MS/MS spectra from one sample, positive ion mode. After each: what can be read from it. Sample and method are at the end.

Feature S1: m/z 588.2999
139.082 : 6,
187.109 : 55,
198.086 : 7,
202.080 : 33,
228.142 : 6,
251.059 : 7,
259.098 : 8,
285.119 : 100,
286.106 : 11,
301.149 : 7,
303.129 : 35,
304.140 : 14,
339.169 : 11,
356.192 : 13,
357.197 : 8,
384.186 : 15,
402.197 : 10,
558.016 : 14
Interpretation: Best ion formula, uncertain: C24H42N7O10+. This scan alone may not settle the call. Estimated probability 0.67. Elutes at 2.0 min.
Annotated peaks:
  187.109 C11H13N3+•
  198.086 C8H12N3O3+
  285.119 C11H17N4O5+
  286.106 C16H16NO4+
  304.140 C14H18N5O3+
  356.192 C15H26N5O5+
  357.197 C12H29N4O8+
  402.197 C16H28N5O7+

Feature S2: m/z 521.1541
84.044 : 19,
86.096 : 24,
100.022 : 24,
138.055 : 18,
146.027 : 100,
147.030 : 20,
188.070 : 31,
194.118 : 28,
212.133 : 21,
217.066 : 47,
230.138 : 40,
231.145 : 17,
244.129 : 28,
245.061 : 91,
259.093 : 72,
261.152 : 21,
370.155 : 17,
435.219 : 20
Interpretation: By mass alone: 138.055 C7H8NO2+, 86.096 C5H12N+, 84.044 C4H6NO+. Elutes at 2.0 min.

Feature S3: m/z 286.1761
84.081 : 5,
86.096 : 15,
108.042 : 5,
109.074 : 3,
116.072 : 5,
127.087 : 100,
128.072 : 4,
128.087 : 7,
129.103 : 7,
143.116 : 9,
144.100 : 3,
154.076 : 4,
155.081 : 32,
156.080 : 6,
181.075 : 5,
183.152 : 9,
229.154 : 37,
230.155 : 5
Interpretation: Likely formula C13H23N3O4 ([M+H]+, ion C13H24N3O4+). This scan alone may not settle the call. Estimated probability 0.84. Elutes at 2.1 min.
Candidates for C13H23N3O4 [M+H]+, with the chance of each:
  11% Gly-Pro-Ile, CCC(C)C(NC(=O)C1CCCN1C(=O)CN)C(=O)O
  7% Gly-Pro-Leu, CC(C)CC(NC(=O)C1CCCN1C(=O)CN)C(=O)O
  82% something else
Annotated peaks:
  84.081 C5H10N+
  86.096 C5H12N+
  127.087 C6H11N2O+
  155.081 C7H11N2O2+
  156.080 C11H10N+
  229.154 C11H21N2O3+ (loss of C2H3NO)

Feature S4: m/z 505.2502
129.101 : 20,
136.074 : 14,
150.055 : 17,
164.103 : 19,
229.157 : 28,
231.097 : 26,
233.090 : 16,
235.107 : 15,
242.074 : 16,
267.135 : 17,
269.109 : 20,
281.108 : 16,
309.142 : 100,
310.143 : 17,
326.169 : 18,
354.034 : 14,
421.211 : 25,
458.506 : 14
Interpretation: Best ion formula, uncertain: C21H37N4O10+. This scan alone may not settle the call. Estimated probability 0.63. Elutes at 2.1 min.
Annotated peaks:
  129.101 C6H13N2O+
  136.074 C8H10NO+
  150.055 C8H8NO2+
  164.103 C5H14N3O3+
  229.157 C16H21O+
  231.097 C9H15N2O5+
  233.090 C12H13N2O3+
  235.107 C12H15N2O3+
  267.135 C16H17N3O+•
  269.109 C7H17N4O7+
  281.108 C8H17N4O7+
  309.142 C15H21N2O5+
  326.169 C15H24N3O5+

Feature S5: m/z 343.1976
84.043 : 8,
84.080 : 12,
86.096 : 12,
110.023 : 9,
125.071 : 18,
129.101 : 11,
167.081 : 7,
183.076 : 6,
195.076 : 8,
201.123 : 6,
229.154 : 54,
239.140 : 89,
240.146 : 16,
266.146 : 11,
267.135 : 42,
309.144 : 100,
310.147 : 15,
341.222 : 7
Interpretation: Likely formula C15H26N4O5 ([M+H]+, ion C15H27N4O5+). Elutes at 2.1 min.

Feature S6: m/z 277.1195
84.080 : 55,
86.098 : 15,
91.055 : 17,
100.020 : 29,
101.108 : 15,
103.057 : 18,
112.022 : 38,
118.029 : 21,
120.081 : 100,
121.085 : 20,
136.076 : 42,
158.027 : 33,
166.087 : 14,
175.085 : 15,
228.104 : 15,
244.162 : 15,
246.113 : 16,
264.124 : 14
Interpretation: Best ion formula, uncertain: C14H17N2O4+. This scan alone may not settle the call. Elutes at 2.2 min.

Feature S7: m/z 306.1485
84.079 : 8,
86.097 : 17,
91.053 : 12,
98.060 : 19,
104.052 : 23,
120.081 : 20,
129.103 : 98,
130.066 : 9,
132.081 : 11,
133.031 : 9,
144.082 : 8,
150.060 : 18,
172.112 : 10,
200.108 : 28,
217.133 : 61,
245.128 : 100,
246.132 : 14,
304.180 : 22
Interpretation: Best ion formula, uncertain: C12H24N3O4S+. This scan alone may not settle the call. Elutes at 2.0 min.

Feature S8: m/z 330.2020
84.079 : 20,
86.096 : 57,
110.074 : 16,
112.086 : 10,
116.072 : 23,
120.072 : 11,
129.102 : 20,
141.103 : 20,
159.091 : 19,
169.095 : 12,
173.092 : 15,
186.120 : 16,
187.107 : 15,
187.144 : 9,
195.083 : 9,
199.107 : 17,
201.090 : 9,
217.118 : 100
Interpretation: Best ion formula, uncertain: C15H28N3O5+. Estimated probability 0.57. Elutes at 2.1 min.
Candidates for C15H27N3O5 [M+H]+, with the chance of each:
  8% Leu-Thr-Pro, CC(C)CC(N)C(=O)NC(C(=O)N1CCCC1C(=O)O)C(C)O
  7% Ile-Thr-Pro, CCC(C)C(N)C(=O)NC(C(=O)N1CCCC1C(=O)O)C(C)O
  7% Ile-Pro-Thr, CCC(C)C(N)C(=O)N1CCCC1C(=O)NC(C(=O)O)C(C)O
  6% Leu-Pro-Thr, CC(C)CC(N)C(=O)N1CCCC1C(=O)NC(C(=O)O)C(C)O
  72% something else
Annotated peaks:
  86.096 C5H12N+
  112.086 C5H10N3+
  129.102 C6H13N2O+
  159.091 C10H11N2+
  173.092 C7H13N2O3+
  187.107 C8H15N2O3+
  187.144 C9H19N2O2+
  199.107 C9H15N2O3+
  201.090 C13H13O2+
  217.118 C9H17N2O4+

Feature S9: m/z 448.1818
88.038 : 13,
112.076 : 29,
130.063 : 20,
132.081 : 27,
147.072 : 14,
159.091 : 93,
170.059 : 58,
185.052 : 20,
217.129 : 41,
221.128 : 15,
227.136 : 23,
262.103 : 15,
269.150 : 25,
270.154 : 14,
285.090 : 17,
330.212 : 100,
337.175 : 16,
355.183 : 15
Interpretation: Best ion formula, uncertain: C20H26N5O7+. This scan alone may not settle the call. Estimated probability 0.81. Elutes at 1.9 min.
Candidates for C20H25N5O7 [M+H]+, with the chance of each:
  15% NC(=O)CCC(NC(=O)C(CC(=O)O)NC(=O)C(N)Cc1c[nH]c2ccccc12)C(=O)O
  4% NC(=O)CC(NC(=O)C(CCC(=O)O)NC(=O)C(N)Cc1c[nH]c2ccccc12)C(=O)O
  4% NC(=O)CCC(NC(=O)C(Cc1c[nH]c2ccccc12)NC(=O)C(N)CC(=O)O)C(=O)O
  77% something else
Annotated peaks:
  88.038 C3H6NO2+
  112.076 C6H10NO+
  132.081 C9H10N+
  159.091 C10H11N2+
  170.059 C11H8NO+
  217.129 C8H17N4O3+
  221.128 C12H17N2O2+
  227.136 C9H17N5O2+•
  262.103 C9H16N3O6+
  269.150 C16H19N3O+•
  285.090 C18H11N3O+•
  337.175 C17H25N2O5+

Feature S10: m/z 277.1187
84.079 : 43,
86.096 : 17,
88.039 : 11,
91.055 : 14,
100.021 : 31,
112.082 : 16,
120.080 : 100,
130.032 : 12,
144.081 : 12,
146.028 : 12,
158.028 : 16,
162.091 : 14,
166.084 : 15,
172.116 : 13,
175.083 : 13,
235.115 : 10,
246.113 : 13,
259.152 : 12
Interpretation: Likely formula C14H16N2O4 ([M+H]+, ion C14H17N2O4+). Elutes at 2.1 min.

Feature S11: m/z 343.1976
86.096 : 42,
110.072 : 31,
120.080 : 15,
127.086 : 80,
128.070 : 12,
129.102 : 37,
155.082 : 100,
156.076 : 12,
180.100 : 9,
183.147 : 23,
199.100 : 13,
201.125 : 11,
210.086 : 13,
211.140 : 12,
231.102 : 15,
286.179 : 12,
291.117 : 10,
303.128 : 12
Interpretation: Best ion formula, uncertain: C15H27N4O5+. Estimated probability 0.53. Elutes at 1.9 min.
Candidates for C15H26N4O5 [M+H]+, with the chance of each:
  6% CC(C)CC(NC(=O)CNC(=O)C1CCCN1C(=O)CN)C(=O)O
  5% CCC(C)C(NC(=O)C1CCCN1C(=O)CN)C(=O)NCC(=O)O (in silico)
  89% something else
Annotated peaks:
  86.096 C5H12N+
  110.072 C5H8N3+
  120.080 C8H10N+
  127.086 C6H11N2O+
  128.070 C6H10NO2+
  129.102 C6H13N2O+
  155.082 C7H11N2O2+
  156.076 C6H10N3O2+
  201.125 C12H15N3+•
  210.086 C9H12N3O3+
  211.140 C6H19N4O4+

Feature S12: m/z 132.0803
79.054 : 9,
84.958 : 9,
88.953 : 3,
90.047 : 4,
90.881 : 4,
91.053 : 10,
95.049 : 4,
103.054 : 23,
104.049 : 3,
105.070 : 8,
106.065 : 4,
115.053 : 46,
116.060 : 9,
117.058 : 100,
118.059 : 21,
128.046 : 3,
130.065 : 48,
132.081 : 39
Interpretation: Composition C9H10N+; not identified further. Possibly formed in the source. Elutes at 2.0 min.

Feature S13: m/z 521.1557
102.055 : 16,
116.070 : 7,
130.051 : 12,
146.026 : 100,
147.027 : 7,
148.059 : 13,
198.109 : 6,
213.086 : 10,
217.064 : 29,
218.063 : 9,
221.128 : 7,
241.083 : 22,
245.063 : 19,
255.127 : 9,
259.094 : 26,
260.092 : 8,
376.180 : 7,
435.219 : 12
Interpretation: By mass alone: 116.070 C5H10NO2+, 102.055 C4H8NO2+. Elutes at 2.1 min.

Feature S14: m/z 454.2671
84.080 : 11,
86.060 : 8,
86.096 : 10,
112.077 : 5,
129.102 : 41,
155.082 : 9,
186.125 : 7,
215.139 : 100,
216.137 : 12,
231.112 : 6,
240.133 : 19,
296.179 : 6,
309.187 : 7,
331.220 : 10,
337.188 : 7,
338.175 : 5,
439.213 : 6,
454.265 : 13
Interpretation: Likely formula C21H35N5O6 ([M+H]+, ion C21H36N5O6+). This scan alone may not settle the call. Estimated probability 0.88. Elutes at 1.9 min.
Candidates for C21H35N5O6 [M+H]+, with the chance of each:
  18% CC(C)C(NC(=O)C1CCCN1C(=O)C(CCCCN)NC(=O)C1CCC(=O)N1)C(=O)O (in silico)
  82% something else
Annotated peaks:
  84.080 C5H10N+
  86.060 C4H8NO+
  86.096 C5H12N+
  129.102 C6H13N2O+
  215.139 C10H19N2O3+
  216.137 C14H18NO+
  231.112 C13H15N2O2+
  240.133 C11H18N3O3+
  296.179 C11H26N3O6+
  454.265 C21H36N5O6+ (precursor)

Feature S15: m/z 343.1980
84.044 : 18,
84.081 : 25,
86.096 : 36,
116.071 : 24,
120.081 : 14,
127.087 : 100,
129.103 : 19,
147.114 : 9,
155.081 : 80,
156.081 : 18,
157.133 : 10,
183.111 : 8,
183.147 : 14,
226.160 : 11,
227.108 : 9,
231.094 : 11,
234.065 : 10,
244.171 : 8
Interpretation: Best ion formula, uncertain: C15H27N4O5+. This scan alone may not settle the call. Estimated probability 0.75. Elutes at 1.9 min.
Annotated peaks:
  84.044 C4H6NO+
  84.081 C5H10N+
  86.096 C5H12N+
  116.071 C5H10NO2+
  120.081 C8H10N+
  127.087 C6H11N2O+
  155.081 C7H11N2O2+
  157.133 C8H17N2O+
  183.111 C9H15N2O2+

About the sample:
Sample origin: Bacteroides fragilis
Instrument: maXis
Sample: method: polar C18 reverse phase, positive ESI, maXis Q-ToF; material: bacterial culture; medium: reinforced clostridial medium with bile salts; extract: methanol; time: 72 h anaerobic incubation; strain: Bacteroides fragilis CL07T12C05
Title: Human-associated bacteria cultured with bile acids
